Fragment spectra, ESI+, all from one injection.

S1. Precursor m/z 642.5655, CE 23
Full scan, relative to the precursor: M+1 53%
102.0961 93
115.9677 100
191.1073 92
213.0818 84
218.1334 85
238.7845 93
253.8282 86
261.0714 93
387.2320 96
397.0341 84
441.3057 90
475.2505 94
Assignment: Best ion formula, uncertain: C38H76NO6+. This scan alone may not settle the call. Some main peaks are unassigned, so the spectrum may be mixed. Eluted at 27.6 min.

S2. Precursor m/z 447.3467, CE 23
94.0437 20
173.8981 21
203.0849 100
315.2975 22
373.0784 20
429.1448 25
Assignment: Best ion formula, uncertain: C28H47O4+. Some main peaks are unassigned, so the spectrum may be mixed. Eluted at 26.4 min.

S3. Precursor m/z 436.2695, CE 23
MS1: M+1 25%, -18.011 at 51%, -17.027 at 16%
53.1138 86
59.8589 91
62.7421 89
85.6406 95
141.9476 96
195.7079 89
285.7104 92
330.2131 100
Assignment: Best ion formula, uncertain: C24H38NO6+. Some main peaks are unassigned, so the spectrum may be mixed. Eluted at 28.8 min.

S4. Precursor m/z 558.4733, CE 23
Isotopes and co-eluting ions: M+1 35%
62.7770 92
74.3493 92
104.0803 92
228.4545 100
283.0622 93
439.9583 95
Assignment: Best ion formula, uncertain: C32H64NO6+. This scan alone may not settle the call. Some main peaks are unassigned, so the spectrum may be mixed. Eluted at 27.9 min.

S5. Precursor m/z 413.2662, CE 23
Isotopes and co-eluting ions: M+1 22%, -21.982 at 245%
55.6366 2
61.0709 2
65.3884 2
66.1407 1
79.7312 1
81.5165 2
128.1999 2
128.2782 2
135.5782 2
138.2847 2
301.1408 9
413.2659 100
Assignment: Composition C24H38NaO4+; not identified further. This scan alone may not settle the call. Eluted at 26.9 min.

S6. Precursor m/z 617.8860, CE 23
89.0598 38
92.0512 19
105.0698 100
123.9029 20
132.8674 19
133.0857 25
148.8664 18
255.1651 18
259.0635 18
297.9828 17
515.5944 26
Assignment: No confident match or formula. The spectrum may be mixed. Eluted at 26.7 min.

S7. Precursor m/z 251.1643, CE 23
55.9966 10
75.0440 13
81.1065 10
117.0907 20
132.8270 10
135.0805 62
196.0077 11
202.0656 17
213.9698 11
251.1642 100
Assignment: Composition C15H23O3+; not identified further. This scan alone may not settle the call. Eluted at 27.3 min.
Fragment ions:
- 75.0440: C3H7O2+
- 117.0907: C6H13O2+
- 135.0805: C9H11O+
- 251.1642: precursor

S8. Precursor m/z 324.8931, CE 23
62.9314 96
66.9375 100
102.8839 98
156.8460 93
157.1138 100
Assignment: Likely inorganic or metal-containing ion. Eluted at 29.1 min.

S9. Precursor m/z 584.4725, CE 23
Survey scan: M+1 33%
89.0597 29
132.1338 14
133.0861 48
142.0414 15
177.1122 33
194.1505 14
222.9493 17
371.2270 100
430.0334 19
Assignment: Ion C30H66NO9+, likely [M+NH4]+ of C30H62O9; structure open. Eluted at 26.8 min.
Candidates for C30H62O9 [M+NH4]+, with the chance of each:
- CCCCCCCCCCCCCCOCCOCCOCCOCCOCCOCCOCCOCCO, p=45%
- CCCCCCCCCCCCC(C)OCCOCCOCCOCCOCCOCCOCCOCCO (in silico), p=3%
- other, p=52%
Fragment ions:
- 89.0597: C4H9O2+
- 133.0861: C6H13O3+
- 142.0414: C10H6O+•
- 177.1122: C8H17O4+
- 371.2270: C16H35O9+

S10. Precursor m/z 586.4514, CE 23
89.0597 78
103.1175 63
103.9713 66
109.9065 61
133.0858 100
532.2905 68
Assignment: Best ion formula, uncertain: C29H64NO10+. This scan alone may not settle the call. Some main peaks are unassigned, so the spectrum may be mixed. The spectrum may be mixed. Eluted at 27.6 min.

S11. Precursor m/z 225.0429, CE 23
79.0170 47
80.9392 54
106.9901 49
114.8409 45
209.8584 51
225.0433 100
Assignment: Likely inorganic or metal-containing ion. Eluted at 29.2 min.

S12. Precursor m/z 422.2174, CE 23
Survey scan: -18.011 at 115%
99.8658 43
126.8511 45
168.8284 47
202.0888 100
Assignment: Best ion formula, uncertain: C22H32NO7+. This ion alone may not settle the call. Some main peaks are unassigned, so the spectrum may be mixed. Eluted at 26.9 min.

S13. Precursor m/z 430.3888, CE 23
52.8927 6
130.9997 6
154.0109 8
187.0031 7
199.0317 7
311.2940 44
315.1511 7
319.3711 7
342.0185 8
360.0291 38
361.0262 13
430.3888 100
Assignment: Best ion formula, uncertain: C25H52NO4+. Eluted at 26.8 min.

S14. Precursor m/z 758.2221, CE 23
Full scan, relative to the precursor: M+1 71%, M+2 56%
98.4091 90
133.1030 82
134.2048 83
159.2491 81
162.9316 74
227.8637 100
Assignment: Likely siloxane background ion. This scan alone may not settle the call. Eluted at 26.1 min.

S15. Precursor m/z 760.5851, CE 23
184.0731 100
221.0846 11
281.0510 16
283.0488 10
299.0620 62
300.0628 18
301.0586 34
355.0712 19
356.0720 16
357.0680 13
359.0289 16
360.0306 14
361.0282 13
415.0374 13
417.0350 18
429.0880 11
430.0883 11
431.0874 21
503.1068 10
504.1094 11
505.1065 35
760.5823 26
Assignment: Unknown. The spectrum may be mixed. Eluted at 26.5 min.

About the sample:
Sample origin: Homo sapiens
MS platform: Thermo Orbitrap Exploris 240
Sample metadata: material: cultured fibroblast cells; strain: HFF-hTERT fibroblasts; treatment: HCMV infection (TB40/E-GFP); time: 24 hours post infection; sample source: Primary human fibroblast cells (HFF)
Study: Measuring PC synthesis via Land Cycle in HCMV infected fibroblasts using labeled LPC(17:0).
